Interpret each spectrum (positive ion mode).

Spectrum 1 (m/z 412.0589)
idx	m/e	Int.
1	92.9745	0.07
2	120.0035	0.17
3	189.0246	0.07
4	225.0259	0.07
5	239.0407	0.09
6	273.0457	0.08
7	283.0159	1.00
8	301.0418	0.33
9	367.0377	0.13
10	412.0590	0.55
Precursor loses CH3NO to 367.0377, C5H7NO3 to 283.0159. It comes off at 1.5 min.

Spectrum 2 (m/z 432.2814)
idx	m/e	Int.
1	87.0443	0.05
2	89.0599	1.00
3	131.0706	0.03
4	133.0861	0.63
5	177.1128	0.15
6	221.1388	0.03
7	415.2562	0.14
Precursor loses NH3 to 415.2562. Fragments: 177.1128 C8H17O4+, 133.0861 C6H13O3+, 89.0599 C4H9O2+. Likely Nonaethylene glycol, OCCOCCOCCOCCOCCOCCOCCOCCOCCO (C18H38O10, [M+NH4]+). Likely class: Organooxygen compounds. Estimated probability 0.88. It comes off at 4.5 min.
Chance of each structure for C18H38O10 [M+NH4]+: 88% Nonaethylene glycol, OCCOCCOCCOCCOCCOCCOCCOCCOCCO; 12% something else

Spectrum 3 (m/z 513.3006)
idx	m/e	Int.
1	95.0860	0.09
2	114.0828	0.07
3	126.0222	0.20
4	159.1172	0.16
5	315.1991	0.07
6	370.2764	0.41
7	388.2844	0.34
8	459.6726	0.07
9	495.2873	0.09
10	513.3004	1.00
Peaks explained: 495.2873 C26H43N2O5S+, 388.2844 C24H38NO3+, 315.1991 C17H31O3S+, 159.1172 C12H15+, 126.0222 C2H8NO3S+, 95.0860 C7H11+. Tentative composition C26H45N2O6S+. Estimated probability 0.76. It comes off at 6.2 min.

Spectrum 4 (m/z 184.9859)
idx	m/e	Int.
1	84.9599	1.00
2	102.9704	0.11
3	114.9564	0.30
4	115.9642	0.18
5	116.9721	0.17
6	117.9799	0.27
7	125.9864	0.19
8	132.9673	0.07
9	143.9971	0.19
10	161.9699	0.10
Likely inorganic or metal-containing ion. Estimated probability 0.80. It comes off at 6.2 min.

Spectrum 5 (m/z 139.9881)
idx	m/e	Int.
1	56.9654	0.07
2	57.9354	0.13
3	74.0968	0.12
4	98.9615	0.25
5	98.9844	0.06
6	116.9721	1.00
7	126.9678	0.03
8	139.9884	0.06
Likely inorganic or metal-containing ion. A better scan would help confirm this. Estimated probability 0.78. It comes off at 6.6 min.

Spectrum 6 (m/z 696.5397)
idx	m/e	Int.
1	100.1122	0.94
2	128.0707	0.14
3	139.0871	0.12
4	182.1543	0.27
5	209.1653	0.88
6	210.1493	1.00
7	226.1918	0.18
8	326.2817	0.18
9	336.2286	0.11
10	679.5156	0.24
Precursor loses NH3 to 679.5156. Assigned ions: 210.1493 C12H20NO2+, 209.1653 C12H21N2O+, 100.1122 C6H14N+. Tentative composition C36H70N7O6+. Estimated probability 0.68. It comes off at 6.6 min.

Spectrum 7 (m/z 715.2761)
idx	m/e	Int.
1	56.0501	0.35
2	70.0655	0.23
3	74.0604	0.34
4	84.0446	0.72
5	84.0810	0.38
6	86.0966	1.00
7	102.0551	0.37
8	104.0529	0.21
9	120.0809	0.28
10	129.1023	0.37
Fragments with one fitting formula: 120.0809 C8H10N+, 102.0551 C4H8NO2+, 86.0966 C5H12N+, 84.0810 C5H10N+, 84.0446 C4H6NO+, 74.0604 C3H8NO+, 70.0655 C4H8N+, 56.0501 C3H6N+. It comes off at 7.4 min.

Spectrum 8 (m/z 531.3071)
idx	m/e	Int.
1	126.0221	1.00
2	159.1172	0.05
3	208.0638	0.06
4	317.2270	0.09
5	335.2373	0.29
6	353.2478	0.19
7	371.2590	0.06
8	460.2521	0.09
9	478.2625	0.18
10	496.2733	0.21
Main product ions: 496.2733 C26H42NO6S+, 126.0221 C2H8NO3S+. Tentative composition C26H47N2O7S+. Likely class: Steroids and steroid derivatives. Estimated probability 0.67. It comes off at 8.7 min.
Chance of each structure for C26H43NO7S [M+NH4]+: 14% CC(CCC(=O)NCCS(=O)(=O)O)C1CCC2C3C(=O)C(O)C4CC(O)CCC4(C)C3CCC12C (in silico); 86% something else

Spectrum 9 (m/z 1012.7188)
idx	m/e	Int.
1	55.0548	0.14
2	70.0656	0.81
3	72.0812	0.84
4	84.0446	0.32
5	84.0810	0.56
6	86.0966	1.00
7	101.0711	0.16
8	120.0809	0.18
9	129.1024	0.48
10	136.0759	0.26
Fragments with one fitting formula: 120.0809 C8H10N+, 101.0711 C4H9N2O+, 86.0966 C5H12N+, 84.0810 C5H10N+, 84.0446 C4H6NO+, 72.0812 C4H10N+, 70.0656 C4H8N+, 55.0548 C4H7+. It comes off at 9.3 min.

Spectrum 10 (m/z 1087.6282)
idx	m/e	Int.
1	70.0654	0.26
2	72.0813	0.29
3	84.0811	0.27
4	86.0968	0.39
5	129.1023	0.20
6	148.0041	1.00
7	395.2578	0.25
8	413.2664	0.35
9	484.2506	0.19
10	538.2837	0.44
Fragments with one fitting formula: 86.0968 C5H12N+, 84.0811 C5H10N+, 72.0813 C4H10N+, 70.0654 C4H8N+. It comes off at 9.4 min.

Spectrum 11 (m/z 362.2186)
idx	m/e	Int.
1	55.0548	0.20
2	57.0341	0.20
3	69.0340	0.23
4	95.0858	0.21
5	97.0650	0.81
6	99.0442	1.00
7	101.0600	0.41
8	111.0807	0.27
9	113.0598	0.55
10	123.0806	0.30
C17H32NO7+; most likely C17H28O7 as [M+NH4]+. No structure assigned. Estimated probability 0.74. It comes off at 9.9 min.

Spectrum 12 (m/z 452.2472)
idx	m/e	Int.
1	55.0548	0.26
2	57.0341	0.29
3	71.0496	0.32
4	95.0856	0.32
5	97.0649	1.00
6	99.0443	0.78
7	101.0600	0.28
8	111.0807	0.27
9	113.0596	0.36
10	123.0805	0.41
Tentative formulas, best first: C24H38NO5S+ (score 0.76, explains 100%); C20H38NO10+ (score 0.24, explains 100%). If C24H38NO5S+: assigned ions: 113.0596 C6H9O2+, 99.0443 C5H7O2+, 97.0649 C6H9O+, 95.0856 C7H11+, 71.0496 C4H7O+, 57.0341 C3H5O+. It comes off at 10.4 min.

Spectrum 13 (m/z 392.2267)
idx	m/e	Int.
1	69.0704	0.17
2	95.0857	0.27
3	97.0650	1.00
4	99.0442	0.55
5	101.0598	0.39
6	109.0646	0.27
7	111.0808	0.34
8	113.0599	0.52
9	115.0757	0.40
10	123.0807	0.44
Tentative composition C18H34NO8+. Estimated probability 0.55. It comes off at 10.4 min.

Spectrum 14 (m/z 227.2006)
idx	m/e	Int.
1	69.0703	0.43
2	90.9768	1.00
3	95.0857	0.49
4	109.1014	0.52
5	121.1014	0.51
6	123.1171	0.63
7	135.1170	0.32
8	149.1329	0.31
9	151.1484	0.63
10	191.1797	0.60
Precursor loses 2 H2O to 191.1797. Fragment formulas: 151.1484 C11H19+, 123.1171 C9H15+. C14H27O2+; most likely C14H26O2 as [M+H]+. No structure assigned. Estimated probability 0.96. It comes off at 10.5 min.

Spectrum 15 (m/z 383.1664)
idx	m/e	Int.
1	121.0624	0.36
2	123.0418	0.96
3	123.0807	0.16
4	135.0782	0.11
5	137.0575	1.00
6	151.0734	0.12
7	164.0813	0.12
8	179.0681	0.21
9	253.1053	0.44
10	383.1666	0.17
Assigned ions: 137.0575 C6H10NaO2+, 123.0418 C5H8NaO2+. C17H28NaO8+; most likely C17H28O8 as [M+Na]+. No structure assigned. Estimated probability 0.80. It comes off at 10.5 min.

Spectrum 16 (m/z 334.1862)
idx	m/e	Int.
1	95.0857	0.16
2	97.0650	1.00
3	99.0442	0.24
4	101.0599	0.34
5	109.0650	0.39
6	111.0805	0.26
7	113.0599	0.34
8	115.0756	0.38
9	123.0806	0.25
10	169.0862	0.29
Main product ions: 115.0756 C6H11O2+, 113.0599 C6H9O2+, 109.0650 C7H9O+, 97.0650 C6H9O+. C15H28NO7+; most likely C15H24O7 as [M+NH4]+. No structure assigned. Estimated probability 0.90. It comes off at 10.5 min.

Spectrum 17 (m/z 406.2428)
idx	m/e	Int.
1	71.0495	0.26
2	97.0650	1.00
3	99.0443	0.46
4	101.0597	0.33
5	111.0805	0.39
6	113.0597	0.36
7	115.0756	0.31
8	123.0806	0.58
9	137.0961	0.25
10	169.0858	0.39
Peaks explained: 99.0443 C5H7O2+, 97.0650 C6H9O+. C19H36NO8+; most likely C19H32O8 as [M+NH4]+. No structure assigned. Estimated probability 0.89. It comes off at 10.6 min.

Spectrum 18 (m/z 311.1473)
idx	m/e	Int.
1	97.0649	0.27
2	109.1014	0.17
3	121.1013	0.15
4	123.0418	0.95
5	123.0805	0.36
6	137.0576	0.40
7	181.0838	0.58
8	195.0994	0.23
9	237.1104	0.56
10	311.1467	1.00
Assigned ions: 237.1104 C11H18NaO4+, 181.0838 C8H14NaO3+, 137.0576 C6H10NaO2+, 123.0418 C5H8NaO2+. C14H24NaO6+; most likely C14H24O6 as [M+Na]+. No structure assigned. Estimated probability 0.83. It comes off at 10.6 min.

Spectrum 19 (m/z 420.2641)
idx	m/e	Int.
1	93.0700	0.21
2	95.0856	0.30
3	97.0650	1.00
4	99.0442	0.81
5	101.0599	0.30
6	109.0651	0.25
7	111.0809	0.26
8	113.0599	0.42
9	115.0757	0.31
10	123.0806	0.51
Fragments with one fitting formula: 115.0757 C6H11O2+, 111.0809 C7H11O+, 109.0651 C7H9O+, 97.0650 C6H9O+, 95.0856 C7H11+, 93.0700 C7H9+. It comes off at 10.7 min.

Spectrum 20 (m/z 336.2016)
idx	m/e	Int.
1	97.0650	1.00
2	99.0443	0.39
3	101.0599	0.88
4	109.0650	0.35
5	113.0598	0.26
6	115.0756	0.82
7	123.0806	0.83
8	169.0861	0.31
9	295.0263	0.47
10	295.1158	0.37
Fragment formulas: 101.0599 C5H9O2+, 97.0650 C6H9O+. C15H30NO7+; most likely C15H26O7 as [M+NH4]+. No structure assigned. Estimated probability 0.88. It comes off at 10.7 min.

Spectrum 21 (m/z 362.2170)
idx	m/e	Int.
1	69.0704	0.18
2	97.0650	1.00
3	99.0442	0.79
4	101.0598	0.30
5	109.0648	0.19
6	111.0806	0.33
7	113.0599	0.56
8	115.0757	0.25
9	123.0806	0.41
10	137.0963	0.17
C17H32NO7+; most likely C17H28O7 as [M+NH4]+. No structure assigned. Estimated probability 0.86. It comes off at 10.7 min.

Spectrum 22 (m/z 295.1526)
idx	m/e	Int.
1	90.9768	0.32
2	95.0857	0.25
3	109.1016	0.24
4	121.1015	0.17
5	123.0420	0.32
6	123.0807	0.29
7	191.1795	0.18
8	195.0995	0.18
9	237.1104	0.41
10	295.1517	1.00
Fragment formulas: 237.1104 C11H18NaO4+, 195.0995 C9H16NaO3+, 123.0420 C5H8NaO2+, 109.1016 C8H13+, 95.0857 C7H11+. Tentative composition C14H24NaO5+. Estimated probability 0.54. It comes off at 10.7 min.

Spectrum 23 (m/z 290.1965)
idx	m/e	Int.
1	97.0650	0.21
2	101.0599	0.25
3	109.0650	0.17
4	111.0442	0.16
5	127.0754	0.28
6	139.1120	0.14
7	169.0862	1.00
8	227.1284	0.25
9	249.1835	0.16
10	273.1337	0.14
Fragment formulas: 227.1284 C12H19O4+, 127.0754 C7H11O2+, 101.0599 C5H9O2+. C14H28NO5+; most likely C14H24O5 as [M+NH4]+. No structure assigned. Estimated probability 0.89. It comes off at 10.8 min.

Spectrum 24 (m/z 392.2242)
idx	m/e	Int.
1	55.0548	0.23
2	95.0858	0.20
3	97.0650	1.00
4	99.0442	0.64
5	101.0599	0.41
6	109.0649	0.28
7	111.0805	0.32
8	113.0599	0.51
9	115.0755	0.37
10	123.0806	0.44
Fragments with one fitting formula: 101.0599 C5H9O2+, 97.0650 C6H9O+, 95.0858 C7H11+, 55.0548 C4H7+. Tentative formulas, best first: C25H30NO3+ (score 0.33, explains 100%). It comes off at 10.8 min.

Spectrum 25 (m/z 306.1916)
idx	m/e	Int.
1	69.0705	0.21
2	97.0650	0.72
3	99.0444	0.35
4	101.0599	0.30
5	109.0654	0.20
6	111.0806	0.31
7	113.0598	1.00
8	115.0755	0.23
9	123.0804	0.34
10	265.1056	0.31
Assigned ions: 113.0598 C6H9O2+, 97.0650 C6H9O+. C14H28NO6+; most likely C14H24O6 as [M+NH4]+. No structure assigned. Estimated probability 0.80. It comes off at 10.8 min.

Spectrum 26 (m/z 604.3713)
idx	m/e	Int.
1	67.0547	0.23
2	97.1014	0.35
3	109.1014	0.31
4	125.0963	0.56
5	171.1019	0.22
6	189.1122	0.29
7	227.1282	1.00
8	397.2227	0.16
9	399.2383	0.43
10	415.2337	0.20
Fragments: 399.2383 C21H35O7+, 227.1282 C12H19O4+, 189.1122 C9H17O4+, 125.0963 C8H13O+, 109.1014 C8H13+, 97.1014 C7H13+. Tentative composition C30H54NO11+. It comes off at 10.8 min.

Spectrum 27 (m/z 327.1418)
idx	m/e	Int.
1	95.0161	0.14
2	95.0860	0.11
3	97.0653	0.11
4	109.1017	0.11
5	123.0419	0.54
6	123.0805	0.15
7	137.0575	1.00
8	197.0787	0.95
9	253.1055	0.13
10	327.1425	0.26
Fragments: 197.0787 C8H14NaO4+, 137.0575 C6H10NaO2+. C14H24NaO7+; most likely C14H24O7 as [M+Na]+. No structure assigned. Estimated probability 0.73. It comes off at 10.9 min.

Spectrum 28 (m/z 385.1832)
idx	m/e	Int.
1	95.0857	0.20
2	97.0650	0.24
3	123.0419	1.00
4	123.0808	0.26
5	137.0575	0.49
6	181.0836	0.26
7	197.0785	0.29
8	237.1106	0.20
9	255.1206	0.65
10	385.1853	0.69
Peaks explained: 255.1206 C11H20NaO5+, 197.0785 C8H14NaO4+, 181.0836 C8H14NaO3+, 137.0575 C6H10NaO2+, 123.0419 C5H8NaO2+, 97.0650 C6H9O+. Tentative composition C17H30NaO8+. Estimated probability 0.62. It comes off at 11.0 min.

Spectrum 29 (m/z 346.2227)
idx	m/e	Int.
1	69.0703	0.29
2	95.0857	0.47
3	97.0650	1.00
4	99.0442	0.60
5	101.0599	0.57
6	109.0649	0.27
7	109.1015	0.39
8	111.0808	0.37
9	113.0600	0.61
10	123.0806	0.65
Main product ions: 113.0600 C6H9O2+, 109.1015 C8H13+, 101.0599 C5H9O2+, 99.0442 C5H7O2+, 97.0650 C6H9O+, 95.0857 C7H11+. C17H32NO6+; most likely C17H28O6 as [M+NH4]+. No structure assigned. Estimated probability 0.88. It comes off at 11.1 min.

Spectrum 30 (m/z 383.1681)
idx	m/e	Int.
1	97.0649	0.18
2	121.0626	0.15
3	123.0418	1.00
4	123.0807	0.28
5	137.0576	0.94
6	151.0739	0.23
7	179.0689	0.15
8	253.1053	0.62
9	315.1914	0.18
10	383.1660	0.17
Main product ions: 253.1053 C11H18NaO5+, 179.0689 C8H12NaO3+, 151.0739 C7H12NaO2+, 137.0576 C6H10NaO2+, 123.0418 C5H8NaO2+, 97.0649 C6H9O+. Tentative composition C17H28NaO8+. Estimated probability 0.76. It comes off at 11.1 min.

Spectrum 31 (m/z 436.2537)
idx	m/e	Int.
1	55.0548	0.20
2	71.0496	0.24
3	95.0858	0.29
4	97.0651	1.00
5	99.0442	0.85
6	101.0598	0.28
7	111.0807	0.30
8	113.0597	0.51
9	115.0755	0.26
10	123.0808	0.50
Main product ions: 113.0597 C6H9O2+, 111.0807 C7H11O+, 101.0598 C5H9O2+, 99.0442 C5H7O2+, 97.0651 C6H9O+, 95.0858 C7H11+. C20H38NO9+; most likely C20H34O9 as [M+NH4]+. No structure assigned. Estimated probability 0.85. It comes off at 11.2 min.

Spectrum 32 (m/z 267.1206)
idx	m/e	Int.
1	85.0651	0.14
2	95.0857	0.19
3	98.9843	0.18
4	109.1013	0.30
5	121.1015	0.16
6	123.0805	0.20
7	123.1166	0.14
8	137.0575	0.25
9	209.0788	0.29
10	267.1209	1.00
Peaks explained: 209.0788 C9H14NaO4+, 137.0575 C6H10NaO2+, 109.1013 C8H13+. C12H20NaO5+; most likely C12H20O5 as [M+Na]+. No structure assigned. Estimated probability 0.78. It comes off at 11.2 min.

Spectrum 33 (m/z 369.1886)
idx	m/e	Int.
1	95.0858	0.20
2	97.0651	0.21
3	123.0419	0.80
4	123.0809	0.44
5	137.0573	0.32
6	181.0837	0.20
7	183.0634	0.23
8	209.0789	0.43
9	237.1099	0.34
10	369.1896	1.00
Fragments: 237.1099 C11H18NaO4+, 209.0789 C9H14NaO4+, 123.0419 C5H8NaO2+. C17H30NaO7+; most likely C17H30O7 as [M+Na]+. No structure assigned. Estimated probability 0.79. It comes off at 11.2 min.

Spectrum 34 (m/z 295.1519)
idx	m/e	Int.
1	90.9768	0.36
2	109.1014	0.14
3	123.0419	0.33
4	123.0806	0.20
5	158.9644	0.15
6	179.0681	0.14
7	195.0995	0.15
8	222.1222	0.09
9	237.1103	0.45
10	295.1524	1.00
Fragments: 237.1103 C11H18NaO4+, 195.0995 C9H16NaO3+, 123.0419 C5H8NaO2+. Tentative composition C14H24NaO5+. Estimated probability 0.58. It comes off at 11.2 min.

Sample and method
Source: Mus musculus
MS platform: Q Exactive
Preparation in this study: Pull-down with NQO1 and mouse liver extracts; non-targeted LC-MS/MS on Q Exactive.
Material: liver extract
Study: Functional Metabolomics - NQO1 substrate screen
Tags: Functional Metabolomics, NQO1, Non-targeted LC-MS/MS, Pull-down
